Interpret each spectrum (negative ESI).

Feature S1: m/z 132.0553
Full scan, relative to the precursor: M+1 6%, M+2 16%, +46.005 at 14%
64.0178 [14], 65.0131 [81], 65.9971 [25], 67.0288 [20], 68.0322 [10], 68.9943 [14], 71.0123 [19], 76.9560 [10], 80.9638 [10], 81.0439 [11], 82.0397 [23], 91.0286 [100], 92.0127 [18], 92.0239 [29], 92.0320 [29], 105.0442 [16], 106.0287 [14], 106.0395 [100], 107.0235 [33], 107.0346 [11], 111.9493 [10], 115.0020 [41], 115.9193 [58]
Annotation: Precursor loses HCN to 105.0442. Retention 1179 s. Collision energy 35.

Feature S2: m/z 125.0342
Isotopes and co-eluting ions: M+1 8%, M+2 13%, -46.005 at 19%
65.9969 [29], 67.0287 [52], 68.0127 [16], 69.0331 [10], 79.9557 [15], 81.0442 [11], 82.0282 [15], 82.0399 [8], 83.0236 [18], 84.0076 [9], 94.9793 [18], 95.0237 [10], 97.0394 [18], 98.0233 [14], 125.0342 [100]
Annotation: Precursor loses HCN to 98.0233, CO to 97.0394, C2H2O to 83.0236, HNCO to 82.0282. Retention 1146 s. Collision energy 35.

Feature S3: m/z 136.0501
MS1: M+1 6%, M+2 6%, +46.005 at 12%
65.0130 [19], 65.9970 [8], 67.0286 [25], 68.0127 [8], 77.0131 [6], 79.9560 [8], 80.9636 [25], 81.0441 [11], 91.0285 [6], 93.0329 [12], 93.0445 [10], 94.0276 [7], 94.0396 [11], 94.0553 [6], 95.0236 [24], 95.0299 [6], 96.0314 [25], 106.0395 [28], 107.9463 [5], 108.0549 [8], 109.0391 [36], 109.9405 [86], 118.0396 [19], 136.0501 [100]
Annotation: Precursor loses H2O to 118.0396, HCN to 109.0391, CH2O to 106.0395, C2H2O to 94.0396. Retention 1147 s. Collision energy 35.

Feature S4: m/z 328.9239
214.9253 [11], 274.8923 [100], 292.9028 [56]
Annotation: Reads as inorganic or metal-containing ion. Estimated probability 0.80. Retention 1163 s. Collision energy 35.

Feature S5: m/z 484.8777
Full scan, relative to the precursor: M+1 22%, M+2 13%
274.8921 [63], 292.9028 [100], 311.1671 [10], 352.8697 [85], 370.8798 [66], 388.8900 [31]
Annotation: Reads as inorganic or metal-containing ion. Estimated probability 0.80. Retention 1150 s. Collision energy 35.

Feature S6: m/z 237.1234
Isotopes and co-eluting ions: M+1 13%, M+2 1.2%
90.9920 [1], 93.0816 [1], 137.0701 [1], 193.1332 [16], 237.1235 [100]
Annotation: Tentative composition C12H17N2O3-. This scan alone may not settle the call. Retention 1146 s. Collision energy 35.

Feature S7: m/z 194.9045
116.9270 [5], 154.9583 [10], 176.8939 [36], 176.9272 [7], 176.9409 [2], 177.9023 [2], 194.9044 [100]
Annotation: Reads as inorganic or metal-containing ion. Estimated probability 0.80. Retention 1166 s. Collision energy 35.

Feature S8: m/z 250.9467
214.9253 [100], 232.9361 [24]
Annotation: Reads as inorganic or metal-containing ion. Estimated probability 0.80. Retention 1169 s. Collision energy 35.

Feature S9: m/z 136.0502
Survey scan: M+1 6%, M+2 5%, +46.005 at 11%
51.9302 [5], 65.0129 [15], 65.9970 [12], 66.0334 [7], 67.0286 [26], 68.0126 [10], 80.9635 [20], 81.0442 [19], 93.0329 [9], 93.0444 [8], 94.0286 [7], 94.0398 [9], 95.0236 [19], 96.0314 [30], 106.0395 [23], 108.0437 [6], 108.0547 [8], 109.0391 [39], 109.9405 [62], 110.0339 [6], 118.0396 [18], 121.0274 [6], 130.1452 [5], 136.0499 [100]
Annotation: Precursor loses H2O to 118.0396, HCN to 109.0391, CH2O to 106.0395, C2H2O to 94.0398. Retention 1179 s. Collision energy 35.

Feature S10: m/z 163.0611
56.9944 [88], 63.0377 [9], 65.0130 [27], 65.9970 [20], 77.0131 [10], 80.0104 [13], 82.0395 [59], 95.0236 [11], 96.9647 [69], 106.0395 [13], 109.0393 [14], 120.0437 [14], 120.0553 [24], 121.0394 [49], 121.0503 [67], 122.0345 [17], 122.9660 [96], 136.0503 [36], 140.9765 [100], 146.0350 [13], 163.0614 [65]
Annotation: Tentative composition C7H7N4O-. This spectrum alone may not be enough to confirm it. Some main peaks are unassigned, so the spectrum may be mixed. The spectrum may be mixed. Retention 1185 s. Collision energy 35.

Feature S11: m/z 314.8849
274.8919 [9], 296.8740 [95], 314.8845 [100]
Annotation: Reads as inorganic or metal-containing ion. Estimated probability 0.65. Retention 1150 s. Collision energy 35.

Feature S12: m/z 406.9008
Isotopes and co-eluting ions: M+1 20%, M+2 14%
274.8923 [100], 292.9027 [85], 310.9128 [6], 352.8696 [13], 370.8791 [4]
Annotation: Reads as inorganic or metal-containing ion. Estimated probability 0.80. Retention 1162 s. Collision energy 35.

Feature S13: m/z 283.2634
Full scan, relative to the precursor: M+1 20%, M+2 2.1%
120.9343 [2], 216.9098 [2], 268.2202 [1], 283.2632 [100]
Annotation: The ion is C18H35O2-. Retention 1153 s. Collision energy 35.

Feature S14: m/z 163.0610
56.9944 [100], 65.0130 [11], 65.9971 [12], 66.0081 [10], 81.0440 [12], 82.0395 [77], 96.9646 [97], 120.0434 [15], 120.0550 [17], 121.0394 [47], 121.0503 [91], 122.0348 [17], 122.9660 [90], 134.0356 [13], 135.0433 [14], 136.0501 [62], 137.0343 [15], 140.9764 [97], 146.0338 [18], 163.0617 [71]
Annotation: Tentative composition C7H7N4O-. This spectrum alone may not be enough to confirm it. Some main peaks are unassigned, so the spectrum may be mixed. The spectrum may be mixed. Retention 1159 s. Collision energy 35.

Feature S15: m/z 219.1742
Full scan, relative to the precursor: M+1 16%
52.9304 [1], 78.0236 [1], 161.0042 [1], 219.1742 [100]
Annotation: Tentative composition C15H23O-. Retention 1173 s. Collision energy 35.

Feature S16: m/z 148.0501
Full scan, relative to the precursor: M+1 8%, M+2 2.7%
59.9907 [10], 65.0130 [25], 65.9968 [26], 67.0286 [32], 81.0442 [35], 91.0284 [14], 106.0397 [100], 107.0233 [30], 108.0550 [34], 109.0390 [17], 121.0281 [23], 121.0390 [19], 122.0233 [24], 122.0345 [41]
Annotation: Precursor loses HCN to 121.0390, C2H2O to 106.0397. Retention 1156 s. Collision energy 35.

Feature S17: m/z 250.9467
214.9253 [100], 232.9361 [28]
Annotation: Reads as inorganic or metal-containing ion. Estimated probability 0.80. Retention 1143 s. Collision energy 35.

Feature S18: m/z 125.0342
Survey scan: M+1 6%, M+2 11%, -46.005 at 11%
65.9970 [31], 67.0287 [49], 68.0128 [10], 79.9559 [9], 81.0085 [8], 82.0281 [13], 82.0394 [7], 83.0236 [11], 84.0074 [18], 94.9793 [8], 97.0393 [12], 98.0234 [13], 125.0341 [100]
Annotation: Precursor loses HCN to 98.0234, CO to 97.0393, C2H2O to 83.0236, HNCO to 82.0281. Retention 1172 s. Collision energy 35.

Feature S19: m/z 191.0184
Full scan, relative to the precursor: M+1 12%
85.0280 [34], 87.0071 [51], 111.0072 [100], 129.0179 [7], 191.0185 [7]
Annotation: The ion is C6H7O7-. This scan alone may not settle the call. Some main peaks are unassigned, so the spectrum may be mixed. Retention 1166 s. Collision energy 35.

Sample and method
Organism: Mus musculus
Acquired on: Thermo Q Exactive Orbitrap
Study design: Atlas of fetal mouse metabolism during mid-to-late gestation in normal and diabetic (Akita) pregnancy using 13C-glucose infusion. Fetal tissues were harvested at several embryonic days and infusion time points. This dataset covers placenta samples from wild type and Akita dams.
Genotype: Akita (diabetic dam)
Method: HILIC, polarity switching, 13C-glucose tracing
Material: placenta
This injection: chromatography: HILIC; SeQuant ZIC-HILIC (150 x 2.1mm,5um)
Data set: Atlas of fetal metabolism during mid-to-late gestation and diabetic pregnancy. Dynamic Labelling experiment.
